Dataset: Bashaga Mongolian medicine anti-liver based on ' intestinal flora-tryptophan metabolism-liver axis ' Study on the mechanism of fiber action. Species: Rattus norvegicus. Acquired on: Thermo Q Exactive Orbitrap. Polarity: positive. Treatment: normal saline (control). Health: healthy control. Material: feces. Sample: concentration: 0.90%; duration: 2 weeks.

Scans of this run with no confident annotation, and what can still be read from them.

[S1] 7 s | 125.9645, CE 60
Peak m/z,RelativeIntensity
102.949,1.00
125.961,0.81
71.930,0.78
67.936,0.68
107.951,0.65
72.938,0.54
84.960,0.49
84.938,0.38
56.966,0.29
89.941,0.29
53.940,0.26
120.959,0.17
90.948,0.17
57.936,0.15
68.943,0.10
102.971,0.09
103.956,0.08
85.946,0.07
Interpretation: Likely inorganic or metal-containing ion. The spectrum may be mixed.

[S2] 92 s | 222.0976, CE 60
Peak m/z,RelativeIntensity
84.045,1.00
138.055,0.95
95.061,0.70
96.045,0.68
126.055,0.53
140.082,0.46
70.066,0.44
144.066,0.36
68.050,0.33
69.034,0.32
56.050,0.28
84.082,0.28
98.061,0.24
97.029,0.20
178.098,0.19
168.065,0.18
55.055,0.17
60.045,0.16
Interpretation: Tentatively N-acetylglucosamine, CC(=O)NC1C(O)OC(CO)C(O)C1O or a related isomer (C8H15NO6, [M+H]+).
Assigned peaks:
  m/z 55.055 C4H7+
  m/z 56.050 C3H6N+
  m/z 60.045 C2H6NO+
  m/z 68.050 C4H6N+
  m/z 69.034 C4H5O+
  m/z 70.066 C4H8N+
  m/z 84.045 C4H6NO+
  m/z 84.082 C5H10N+
  m/z 96.045 C5H6NO+
  m/z 97.029 C5H5O2+
  m/z 98.061 C5H8NO+
  m/z 126.055 C6H8NO2+ loss of C2H8O4
  m/z 138.055 C7H8NO2+ loss of CH8O4
  m/z 144.066 C6H10NO3+ loss of C2H6O3
Possible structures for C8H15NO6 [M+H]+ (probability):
  N-acetylglucosamine, CC(=O)NC1C(O)OC(CO)C(O)C1O (19%)
  not listed (81%)

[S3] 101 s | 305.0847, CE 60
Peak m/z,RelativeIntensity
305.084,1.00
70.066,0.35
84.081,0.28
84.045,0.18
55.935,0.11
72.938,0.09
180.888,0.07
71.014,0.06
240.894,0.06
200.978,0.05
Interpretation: Low-mass fragments fit 84.081 C5H10N+, 84.045 C4H6NO+, 71.014 C3H3O2+, 70.066 C4H8N+. Commonly read as 84.081 (lysine or pipecolate immonium), 84.045 (glutamate or glutamine fragment), 70.066 (proline immonium), though other structures fit.
